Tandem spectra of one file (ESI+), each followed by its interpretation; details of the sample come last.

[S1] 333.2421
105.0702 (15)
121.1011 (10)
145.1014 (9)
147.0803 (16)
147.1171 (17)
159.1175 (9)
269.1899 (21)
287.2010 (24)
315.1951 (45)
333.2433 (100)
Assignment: Composition C21H33O3+; not identified further. RT 3.9 min.
Possible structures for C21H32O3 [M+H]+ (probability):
Alfaxalone, CC(=O)C1CCC2C3CCC4CC(O)CCC4(C)C3C(=O)CC12C: 0.14
5beta-dihydrodeoxycorticosterone, CC12CCC(=O)CC1CCC1C2CCC2(C)C(C(=O)CO)CCC12: 0.10
CC(O)C1CCC2C3C(=O)C=C4CC(O)CCC4(C)C3CCC12C: 0.07
oxymetholone, CC12CC(=CO)C(=O)CC1CCC1C2CCC2(C)C1CCC2(C)O: 0.05
something else: 0.64
Peaks:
333.2433 C21H33O3+ precursor
287.2010 C19H27O2+ (C2H6O lost)
269.1899 C19H25O+ (C2H8O2 lost)
159.1175 C12H15+
147.1171 C11H15+
147.0803 C10H11O+
145.1014 C11H13+
121.1011 C9H13+
105.0702 C8H9+

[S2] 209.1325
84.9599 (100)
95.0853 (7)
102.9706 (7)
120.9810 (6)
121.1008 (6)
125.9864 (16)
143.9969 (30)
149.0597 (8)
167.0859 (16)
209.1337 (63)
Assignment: Ion formula probably C16H17+. Possibly formed in the source. Much of the strong signal is not assigned to this ion. RT 4.1 min.

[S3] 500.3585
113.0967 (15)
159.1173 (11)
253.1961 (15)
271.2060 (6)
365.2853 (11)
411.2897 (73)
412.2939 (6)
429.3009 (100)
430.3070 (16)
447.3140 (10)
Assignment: Tentatively CC(CCC(=O)C(O)C(O)CO)C1CCC2C3C(O)CC4CC(O)CCC4(C)C3CC(O)C12C or a related isomer (C27H46O7, [M+NH4]+). RT 4.1 min.
Peaks:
429.3009 C27H41O4+ (H9NO3 lost)
411.2897 C27H39O3+ (H11NO4 lost)
365.2853 C26H37O+
271.2060 C19H27O+
253.1961 C19H25+
159.1173 C12H15+
113.0967 C7H13O+

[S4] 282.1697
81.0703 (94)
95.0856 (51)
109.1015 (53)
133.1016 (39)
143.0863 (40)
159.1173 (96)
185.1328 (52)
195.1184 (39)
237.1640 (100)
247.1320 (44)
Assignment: C15H24NO4+; most likely C15H20O4 as [M+NH4]+. No structure assigned. RT 4.0 min.
Peaks:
185.1328 C14H17+ (CH7NO4 lost)
159.1173 C12H15+
143.0863 C11H11+
133.1016 C10H13+
109.1015 C8H13+
95.0856 C7H11+
81.0703 C6H9+

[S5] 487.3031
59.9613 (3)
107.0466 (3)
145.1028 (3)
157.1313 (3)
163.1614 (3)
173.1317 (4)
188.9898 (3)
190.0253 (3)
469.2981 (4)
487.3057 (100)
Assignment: C27H44NaO6+; most likely C27H44O6 as [M+Na]+. No structure assigned. RT 3.8 min.

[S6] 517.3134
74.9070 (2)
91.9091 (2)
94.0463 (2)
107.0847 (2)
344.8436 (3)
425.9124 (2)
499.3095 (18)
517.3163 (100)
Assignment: Ion formula probably C28H46NaO7+. This scan alone may not settle the call. RT 3.9 min.

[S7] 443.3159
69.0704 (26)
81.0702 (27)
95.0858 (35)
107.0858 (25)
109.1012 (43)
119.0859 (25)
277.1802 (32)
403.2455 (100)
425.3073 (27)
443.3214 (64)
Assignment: Precursor loses H2O to 425.3073. Low-mass fragments fit 119.0859 C9H11+, 109.1012 C8H13+, 107.0858 C8H11+, 95.0858 C7H11+, 81.0702 C6H9+, 69.0704 C5H9+. No formula scored well. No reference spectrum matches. RT 4.0 min.

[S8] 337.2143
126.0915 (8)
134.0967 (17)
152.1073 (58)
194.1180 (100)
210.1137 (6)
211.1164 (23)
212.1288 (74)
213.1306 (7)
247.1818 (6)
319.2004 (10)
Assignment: Composition C21H30NaO2+; not identified further. This ion alone may not settle the call. Much of the strong signal is not assigned to this ion. RT 3.7 min.

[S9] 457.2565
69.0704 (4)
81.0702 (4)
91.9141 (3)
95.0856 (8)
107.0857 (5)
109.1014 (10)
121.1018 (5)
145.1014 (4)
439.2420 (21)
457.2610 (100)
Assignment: Low-mass fragments fit 145.1014 C11H13+, 121.1018 C9H13+, 109.1014 C8H13+, 107.0857 C8H11+, 95.0856 C7H11+, 81.0702 C6H9+, 69.0704 C5H9+. No formula scored well. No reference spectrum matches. RT 4.2 min.

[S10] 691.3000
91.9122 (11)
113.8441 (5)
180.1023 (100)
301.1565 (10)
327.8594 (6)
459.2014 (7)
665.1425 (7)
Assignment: Ranked ion formulas (unconfirmed): C39H44N2NaO8+ (60% of fragment height). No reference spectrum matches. RT 3.9 min.

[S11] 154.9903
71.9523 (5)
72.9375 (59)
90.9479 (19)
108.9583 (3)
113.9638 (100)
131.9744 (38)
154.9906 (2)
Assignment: Reads as inorganic or metal-containing ion. RT 3.7 min.

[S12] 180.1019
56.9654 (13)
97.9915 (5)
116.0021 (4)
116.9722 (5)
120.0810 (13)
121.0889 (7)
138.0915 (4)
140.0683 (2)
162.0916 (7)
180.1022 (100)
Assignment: Composition C10H14NO2+; not identified further. RT 4.0 min.

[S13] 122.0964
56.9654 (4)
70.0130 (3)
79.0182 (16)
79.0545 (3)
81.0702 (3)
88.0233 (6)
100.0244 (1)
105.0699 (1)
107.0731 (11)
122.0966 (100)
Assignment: C8H12N+; most likely C8H11N as [M+H]+. No structure assigned. RT 4.1 min.

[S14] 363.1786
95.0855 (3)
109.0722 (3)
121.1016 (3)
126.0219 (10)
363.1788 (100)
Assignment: Ion formula probably C20H27O6+. This scan alone may not settle the call. RT 3.9 min.

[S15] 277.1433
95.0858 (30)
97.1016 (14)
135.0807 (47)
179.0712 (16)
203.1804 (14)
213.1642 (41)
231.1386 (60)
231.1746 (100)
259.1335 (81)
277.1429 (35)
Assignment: Composition C16H21O4+; not identified further. RT 3.9 min.
Possible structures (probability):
CC(=CCC1=C(C)C(=O)C(C)=C(C)C1=O)CCC(=O)O as [M+H]+: 0.10
Cc1c(C)c(O)c(C=CC2(C)CCC(=O)O2)c(C)c1O as [M+H]+: 0.05
Tocopheronic acid, CC1=C(C)C(=O)C(CCC(C)(O)CCC(=O)O)=C(C)C1=O as [M+H-H2O]+: 0.04
something else: 0.81
Peaks:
277.1429 C16H21O4+ precursor
259.1335 C16H19O3+ (H2O lost)
231.1386 C15H19O2+ (CH2O2 lost)
179.0712 C10H11O3+ (C6H10O lost)
135.0807 C9H11O+
97.1016 C7H13+
95.0858 C7H11+

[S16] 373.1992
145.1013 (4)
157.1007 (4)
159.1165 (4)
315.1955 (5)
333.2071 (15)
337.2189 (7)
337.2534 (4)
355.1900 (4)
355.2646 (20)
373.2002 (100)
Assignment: C20H30NaO5+; most likely C20H30O5 as [M+Na]+. No structure assigned. RT 4.0 min.
Peaks:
373.2002 C20H30NaO5+ precursor
355.1900 C20H28NaO4+ (H2O lost)
333.2071 C20H29O4+ (HNaO lost)
315.1955 C20H27O3+ (H3NaO2 lost)
159.1165 C12H15+
157.1007 C12H13+
145.1013 C11H13+

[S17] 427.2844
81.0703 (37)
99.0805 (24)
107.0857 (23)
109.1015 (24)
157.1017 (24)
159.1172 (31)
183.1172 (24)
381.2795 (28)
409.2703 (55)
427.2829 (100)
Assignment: Composition C27H39O4+; not identified further. This scan alone may not settle the call. RT 3.9 min.
Peaks:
427.2829 C27H39O4+ precursor
381.2795 C26H37O2+ (CH2O2 lost)
183.1172 C14H15+
159.1172 C12H15+
157.1017 C12H13+
109.1015 C8H13+
107.0857 C8H11+
99.0805 C6H11O+
81.0703 C6H9+

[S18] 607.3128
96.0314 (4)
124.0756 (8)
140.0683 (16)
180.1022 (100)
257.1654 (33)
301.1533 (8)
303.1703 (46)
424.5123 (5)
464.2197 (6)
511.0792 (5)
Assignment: C33H43N4O7+; most likely C33H42N4O7 as [M+H]+. No structure assigned. RT 3.9 min.
Peaks:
464.2197 C26H30N3O5+
303.1703 C17H23N2O3+
257.1654 C16H21N2O+
180.1022 C10H14NO2+
124.0756 C7H10NO+

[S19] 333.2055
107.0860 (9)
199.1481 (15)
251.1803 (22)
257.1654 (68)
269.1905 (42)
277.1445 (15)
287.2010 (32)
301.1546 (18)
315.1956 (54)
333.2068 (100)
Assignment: C20H29O4+; most likely C20H28O4 as [M+H]+. No structure assigned. RT 3.9 min.
Peaks:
333.2068 C20H29O4+ precursor
315.1956 C20H27O3+ (H2O lost)
287.2010 C19H27O2+ (CH2O2 lost)
277.1445 C16H21O4+ (C4H8 lost)
269.1905 C19H25O+ (CH2O2 + H2O lost)
251.1803 C19H23+ (CH6O4 lost)
199.1481 C15H19+
107.0860 C8H11+

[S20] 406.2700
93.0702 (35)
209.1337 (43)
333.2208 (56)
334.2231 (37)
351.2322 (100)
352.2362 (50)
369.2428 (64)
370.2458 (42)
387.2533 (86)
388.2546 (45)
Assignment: Low-mass fragments fit 93.0702 C7H9+. Ranked ion formulas (unconfirmed): C22H36N3O4+ (76% of fragment height). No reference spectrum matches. RT 4.0 min.

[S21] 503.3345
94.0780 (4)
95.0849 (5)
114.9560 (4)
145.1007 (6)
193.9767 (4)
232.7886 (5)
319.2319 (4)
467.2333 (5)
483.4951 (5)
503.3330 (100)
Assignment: [M+Na]+ of C28H48O6; best candidate, uncertain: Brassinolide, CC(C)C(C)C(O)C(O)C(C)C1CCC2C3COC(=O)C4CC(O)C(O)CC4(C)C3CCC12C. RT 4.0 min.

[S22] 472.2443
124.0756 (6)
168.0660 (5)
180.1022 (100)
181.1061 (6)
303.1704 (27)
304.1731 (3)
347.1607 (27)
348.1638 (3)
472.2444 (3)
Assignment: Composition C25H34N3O6+; not identified further. This scan alone may not settle the call. RT 3.8 min.
Peaks:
472.2444 C25H34N3O6+ precursor
347.1607 C18H23N2O5+
303.1704 C17H23N2O3+
180.1022 C10H14NO2+
168.0660 C8H10NO3+
124.0756 C7H10NO+

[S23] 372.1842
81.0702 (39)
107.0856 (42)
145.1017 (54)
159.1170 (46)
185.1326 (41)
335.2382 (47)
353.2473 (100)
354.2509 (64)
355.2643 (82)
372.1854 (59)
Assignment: Low-mass fragments fit 159.1170 C12H15+, 145.1017 C11H13+, 107.0856 C8H11+, 81.0702 C6H9+. No formula scored well. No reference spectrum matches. RT 4.1 min.

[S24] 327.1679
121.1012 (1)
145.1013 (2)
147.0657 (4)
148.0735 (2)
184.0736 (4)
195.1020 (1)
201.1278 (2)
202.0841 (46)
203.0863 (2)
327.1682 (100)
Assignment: Ion formula probably C17H24N2NaO3+. RT 3.9 min.
Peaks:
327.1682 C17H24N2NaO3+ precursor
202.0841 C10H13NNaO2+
201.1278 C14H17O+
184.0736 C10H11NNaO+

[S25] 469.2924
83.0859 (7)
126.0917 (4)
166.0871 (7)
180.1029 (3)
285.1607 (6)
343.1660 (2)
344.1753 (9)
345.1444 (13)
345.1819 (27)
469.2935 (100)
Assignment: Composition C27H42NaO5+; not identified further. This ion alone may not settle the call. RT 3.8 min.

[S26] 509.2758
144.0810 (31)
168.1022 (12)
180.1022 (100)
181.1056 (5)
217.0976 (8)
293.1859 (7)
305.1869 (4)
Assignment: Low-mass fragments fit 144.0810 C10H10N+. Ranked ion formulas (unconfirmed): C28H37N4O5+ (100% of fragment height). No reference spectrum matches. RT 3.9 min.

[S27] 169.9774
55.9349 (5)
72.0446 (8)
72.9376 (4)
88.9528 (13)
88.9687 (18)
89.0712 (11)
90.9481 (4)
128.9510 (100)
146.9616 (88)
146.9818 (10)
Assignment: Reads as inorganic or metal-containing ion. RT 4.1 min.

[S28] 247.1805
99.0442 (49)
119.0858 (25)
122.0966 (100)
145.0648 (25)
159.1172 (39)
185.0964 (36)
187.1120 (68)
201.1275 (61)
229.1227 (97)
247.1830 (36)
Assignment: Composition C15H23N2O+; not identified further. This scan alone may not settle the call. RT 4.1 min.
Peaks:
247.1830 C15H23N2O+ precursor
201.1275 C14H17O+ (CH6N2 lost)
187.1120 C13H15O+ (C2H8N2 lost)
159.1172 C12H15+ (C3H8N2O lost)
145.0648 C10H9O+
122.0966 C8H12N+
119.0858 C9H11+

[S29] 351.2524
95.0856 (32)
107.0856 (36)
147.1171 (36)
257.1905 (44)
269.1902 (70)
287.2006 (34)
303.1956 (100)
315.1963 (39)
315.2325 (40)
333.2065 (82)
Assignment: Ion formula probably C21H35O4+. RT 4.0 min.
Possible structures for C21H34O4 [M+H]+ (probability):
3alpha,20alpha,21-Trihydroxy-5beta-pregnane-11-one, CC12CC(=O)C3C(CCC4CC(O)CCC43C)C1CCC2C(O)CO: 0.13
Pregnanetriolone, CC(O)C1(O)CCC2C3CCC4CC(O)CCC4(C)C3C(=O)CC21C: 0.06
something else: 0.81
Peaks:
315.2325 C21H31O2+ (2 H2O lost)
303.1956 C19H27O3+ (C2H8O lost)
287.2006 C19H27O2+ (C2H8O2 lost)
269.1902 C19H25O+ (C2H10O3 lost)
257.1905 C18H25O+ (C3H10O3 lost)
147.1171 C11H15+
107.0856 C8H11+
95.0856 C7H11+

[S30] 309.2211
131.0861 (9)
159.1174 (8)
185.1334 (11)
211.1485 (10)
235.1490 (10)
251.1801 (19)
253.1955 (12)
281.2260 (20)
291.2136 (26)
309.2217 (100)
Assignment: Composition C22H29O+; not identified further. RT 4.0 min.
Peaks:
309.2217 C22H29O+ precursor
281.2260 C21H29+ (CO lost)
253.1955 C19H25+ (C3H4O lost)
251.1801 C19H23+ (C3H6O lost)
235.1490 C18H19+ (C4H10O lost)
211.1485 C16H19+ (C6H10O lost)
185.1334 C14H17+
159.1174 C12H15+
131.0861 C10H11+

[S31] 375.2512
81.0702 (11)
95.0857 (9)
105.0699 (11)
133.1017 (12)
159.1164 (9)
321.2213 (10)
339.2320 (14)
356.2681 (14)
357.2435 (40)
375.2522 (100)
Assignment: Tentatively Digitoxigenin, CC12CCC(O)CC1CCC1C2CCC2(C)C(C3=CC(=O)OC3)CCC12O or a related isomer (C23H34O4, [M+H]+). This scan alone may not settle the call. RT 4.1 min.
Possible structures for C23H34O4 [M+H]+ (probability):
Rostafuroxin, CC12CCC(O)CC1CCC1C2CCC2(C)C(O)(c3ccoc3)CCC12O: 0.13
Digitoxigenin, CC12CCC(O)CC1CCC1C2CCC2(C)C(C3=CC(=O)OC3)CCC12O: 0.12
something else: 0.75
Peaks:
375.2522 C23H35O4+ precursor
357.2435 C23H33O3+ (H2O lost)
339.2320 C23H31O2+ (2 H2O lost)
321.2213 C23H29O+ (3 H2O lost)
159.1164 C12H15+
133.1017 C10H13+
105.0699 C8H9+
95.0857 C7H11+
81.0702 C6H9+

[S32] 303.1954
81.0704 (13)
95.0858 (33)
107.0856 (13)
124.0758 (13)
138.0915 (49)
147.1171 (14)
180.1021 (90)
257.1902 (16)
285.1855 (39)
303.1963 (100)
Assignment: Precursor loses H2O to 285.1855, CH2O2 to 257.1902. Low-mass fragments fit 147.1171 C11H15+, 138.0915 C8H12NO+, 124.0758 C7H10NO+, 107.0856 C8H11+, 95.0858 C7H11+, 81.0704 C6H9+. No formula scored well. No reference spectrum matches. RT 3.8 min.

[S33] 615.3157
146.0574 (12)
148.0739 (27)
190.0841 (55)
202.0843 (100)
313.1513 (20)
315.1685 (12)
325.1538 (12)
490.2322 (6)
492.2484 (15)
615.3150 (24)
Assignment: [M+Na]+ of C33H44N4O6; best candidate, uncertain: Urobilinogen, CCC1=C(C)C(Cc2[nH]c(Cc3[nH]c(CC4NC(=O)C(C)=C4CC)c(C)c3CCC(=O)O)c(CCC(=O)O)c2C)NC1=O. Class: Tetrapyrroles and derivatives. RT 3.8 min.
Possible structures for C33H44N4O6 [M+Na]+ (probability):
Urobilinogen, CCC1=C(C)C(Cc2[nH]c(Cc3[nH]c(CC4NC(=O)C(C)=C4CC)c(C)c3CCC(=O)O)c(CCC(=O)O)c2C)NC1=O: 0.68
CCC1=C(C)C(Cc2[nH]c(Cc3[nH]c(CC4NC(=O)C(CC)=C4C)c(C)c3CCC(=O)O)c(CCC(=O)O)c2C)NC1=O: 0.08
something else: 0.24
Peaks:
615.3150 C33H44N4NaO6+ precursor
315.1685 C16H24N2NaO3+
202.0843 C10H13NNaO2+
190.0841 C9H13NNaO2+
148.0739 C7H11NNaO+
146.0574 C7H9NNaO+

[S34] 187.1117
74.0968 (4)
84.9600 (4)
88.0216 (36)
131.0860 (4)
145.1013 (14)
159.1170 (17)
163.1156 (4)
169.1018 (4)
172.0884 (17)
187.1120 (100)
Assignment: Composition C13H15O+; not identified further. This scan alone may not settle the call. RT 4.0 min.
Peaks:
187.1120 C13H15O+ precursor
172.0884 C12H12O+•
169.1018 C13H13+ (H2O lost)
159.1170 C12H15+ (CO lost)
145.1013 C11H13+ (C2H2O lost)
131.0860 C10H11+ (C3H4O lost)

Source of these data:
Organism or sample type: Rattus norvegicus
Acquired on: Q Exactive
Preparation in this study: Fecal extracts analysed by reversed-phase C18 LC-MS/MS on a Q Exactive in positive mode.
Run details: material: feces; setting: chronic disruption of rhythms; treatment: prebiotic diet
Project: ONR Primary - Rat - fecal
